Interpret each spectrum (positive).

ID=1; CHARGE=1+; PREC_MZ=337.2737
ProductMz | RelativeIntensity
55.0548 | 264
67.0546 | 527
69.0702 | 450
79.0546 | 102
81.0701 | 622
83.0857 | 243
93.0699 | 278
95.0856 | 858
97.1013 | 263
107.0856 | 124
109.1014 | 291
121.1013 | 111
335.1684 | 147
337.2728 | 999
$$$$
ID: Tentatively the lipid MG 18:2 (C21H38O4, [M+H-H2O]+). (p = 0.68). Elutes at 6.4 min.

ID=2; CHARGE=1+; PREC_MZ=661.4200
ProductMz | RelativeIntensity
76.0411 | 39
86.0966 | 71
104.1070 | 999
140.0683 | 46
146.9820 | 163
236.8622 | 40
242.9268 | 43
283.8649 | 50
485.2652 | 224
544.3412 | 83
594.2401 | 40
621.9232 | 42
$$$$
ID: Low-mass fragments fit 104.1070 C5H14NO+, 86.0966 C5H12N+. Formula: undetermined. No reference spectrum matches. Elutes at 6.4 min.

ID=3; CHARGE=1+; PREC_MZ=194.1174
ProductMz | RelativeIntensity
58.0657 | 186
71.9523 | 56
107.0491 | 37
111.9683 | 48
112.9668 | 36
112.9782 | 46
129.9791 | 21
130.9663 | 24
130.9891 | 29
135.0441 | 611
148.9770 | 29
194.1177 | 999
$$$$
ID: Mass differences fit C3H9N to 135.0441. C11H16NO2+; most likely C11H16NO2 as [M]+. No structure assigned. (p = 0.80). Elutes at 6.4 min.
Candidates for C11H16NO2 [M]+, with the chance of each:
0.48 (4-carboxyphenyl)methyl-trimethylazanium, C[N+](C)(C)Cc1ccc(C(=O)O)cc1
0.03 (3-carboxyphenyl)methyl-trimethylazanium, C[N+](C)(C)Cc1cccc(C(=O)O)c1
0.49 not listed

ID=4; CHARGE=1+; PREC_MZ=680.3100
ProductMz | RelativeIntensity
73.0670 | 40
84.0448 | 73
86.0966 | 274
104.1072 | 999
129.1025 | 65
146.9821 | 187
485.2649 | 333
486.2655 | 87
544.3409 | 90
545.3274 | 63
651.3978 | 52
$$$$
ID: Low-mass fragments fit 129.1025 C6H13N2O+, 104.1072 C5H14NO+, 86.0966 C5H12N+, 84.0448 C4H6NO+. Formula: undetermined. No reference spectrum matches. Elutes at 6.4 min.

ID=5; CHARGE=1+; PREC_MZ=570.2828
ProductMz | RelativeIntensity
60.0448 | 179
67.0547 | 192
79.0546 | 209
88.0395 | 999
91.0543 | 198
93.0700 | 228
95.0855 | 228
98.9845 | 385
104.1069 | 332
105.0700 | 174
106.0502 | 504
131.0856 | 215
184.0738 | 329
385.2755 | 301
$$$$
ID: Tentatively the lipid LPS 22:6 (C28H44NO9P, [M+H]+). (p = 0.59). Elutes at 6.4 min.

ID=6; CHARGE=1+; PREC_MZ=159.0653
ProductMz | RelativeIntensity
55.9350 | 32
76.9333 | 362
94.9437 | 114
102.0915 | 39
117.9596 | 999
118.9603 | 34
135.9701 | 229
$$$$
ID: Likely inorganic or metal-containing ion. (p = 0.80). Elutes at 6.4 min.

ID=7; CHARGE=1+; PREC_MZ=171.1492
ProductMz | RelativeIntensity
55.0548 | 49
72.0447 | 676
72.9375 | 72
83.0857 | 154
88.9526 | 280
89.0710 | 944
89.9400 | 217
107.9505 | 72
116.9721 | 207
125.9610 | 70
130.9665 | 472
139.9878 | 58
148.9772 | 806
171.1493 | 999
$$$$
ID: Tentatively 3-Cyclohexyl-1,1-dimethylurea, CN(C)C(=O)NC1CCCCC1 (C9H18N2O, [M+H]+). Elutes at 6.4 min.

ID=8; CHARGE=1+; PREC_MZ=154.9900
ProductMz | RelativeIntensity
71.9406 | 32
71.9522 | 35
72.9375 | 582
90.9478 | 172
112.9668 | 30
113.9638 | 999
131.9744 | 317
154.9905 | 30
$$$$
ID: Likely inorganic or metal-containing ion. (p = 0.80). Elutes at 6.5 min.

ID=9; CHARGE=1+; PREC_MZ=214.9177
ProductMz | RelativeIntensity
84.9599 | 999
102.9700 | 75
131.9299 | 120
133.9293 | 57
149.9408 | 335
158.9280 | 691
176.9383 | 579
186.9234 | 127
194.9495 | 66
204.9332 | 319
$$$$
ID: Likely inorganic or metal-containing ion. (p = 0.80). Elutes at 6.5 min.

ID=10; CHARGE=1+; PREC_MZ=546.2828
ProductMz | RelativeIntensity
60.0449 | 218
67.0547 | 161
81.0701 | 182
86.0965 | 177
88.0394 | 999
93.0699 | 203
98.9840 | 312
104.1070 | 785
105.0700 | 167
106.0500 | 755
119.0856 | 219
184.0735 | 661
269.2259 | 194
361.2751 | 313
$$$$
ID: Tentatively the lipid LPS 20:4 (C26H44NO9P, [M+H]+). (p = 0.62). Elutes at 6.5 min.

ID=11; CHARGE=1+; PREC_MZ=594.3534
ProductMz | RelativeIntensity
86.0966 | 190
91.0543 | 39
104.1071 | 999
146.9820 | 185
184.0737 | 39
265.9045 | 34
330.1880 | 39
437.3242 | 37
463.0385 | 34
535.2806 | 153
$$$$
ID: Mass differences fit C3H9N to 535.2806. Tentatively the lipid LPC 22:4 (C30H54NO7P, [M+Na]+). (p = 0.62). Elutes at 6.5 min.

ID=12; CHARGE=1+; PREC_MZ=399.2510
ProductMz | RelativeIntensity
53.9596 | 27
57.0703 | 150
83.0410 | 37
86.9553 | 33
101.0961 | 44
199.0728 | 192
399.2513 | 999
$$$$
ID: Tentatively Tri(butoxyethyl)phosphate, CCCCOCCOP(=O)(OCCOCCCC)OCCOCCCC (C18H39O7P, [M+H]+). Class: Organic phosphoric acids and derivatives. (p = 0.62). Elutes at 6.5 min.
Candidates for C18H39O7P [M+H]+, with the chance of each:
0.62 Tri(butoxyethyl)phosphate, CCCCOCCOP(=O)(OCCOCCCC)OCCOCCCC
0.07 tris[2-(2-methylpropoxy)ethyl] phosphate, CC(C)COCCOP(=O)(OCCOCC(C)C)OCCOCC(C)C
0.05 tris(2-butan-2-yloxyethyl) phosphate, CCC(C)OCCOP(=O)(OCCOC(C)CC)OCCOC(C)CC
0.26 not listed

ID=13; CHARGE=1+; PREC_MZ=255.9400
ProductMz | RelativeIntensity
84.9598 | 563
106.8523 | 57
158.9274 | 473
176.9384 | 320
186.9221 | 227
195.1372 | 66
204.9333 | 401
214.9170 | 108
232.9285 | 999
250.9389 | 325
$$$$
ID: Likely inorganic or metal-containing ion. (p = 0.80). Elutes at 6.5 min.

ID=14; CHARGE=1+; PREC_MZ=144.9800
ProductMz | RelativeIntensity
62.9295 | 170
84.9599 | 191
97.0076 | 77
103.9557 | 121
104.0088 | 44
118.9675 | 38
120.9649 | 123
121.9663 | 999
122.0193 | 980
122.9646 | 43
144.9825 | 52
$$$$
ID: Likely inorganic or metal-containing ion. (p = 0.80). Elutes at 6.5 min.

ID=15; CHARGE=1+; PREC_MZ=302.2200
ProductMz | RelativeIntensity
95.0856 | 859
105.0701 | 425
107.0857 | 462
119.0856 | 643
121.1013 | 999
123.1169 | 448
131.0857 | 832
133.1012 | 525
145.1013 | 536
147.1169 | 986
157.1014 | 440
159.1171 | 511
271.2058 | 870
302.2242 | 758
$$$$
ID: Tentative composition C20H29O2+. What was isolated is the M+1 isotope of that ion. (p = 0.52). Elutes at 6.5 min.

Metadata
Species: Mus musculus
MS platform: Q Exactive
Preparation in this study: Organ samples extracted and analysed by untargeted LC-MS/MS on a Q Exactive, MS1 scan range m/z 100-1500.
Material: liver
Sex: female
Title: ABX 3D Mouse Plates 22-28
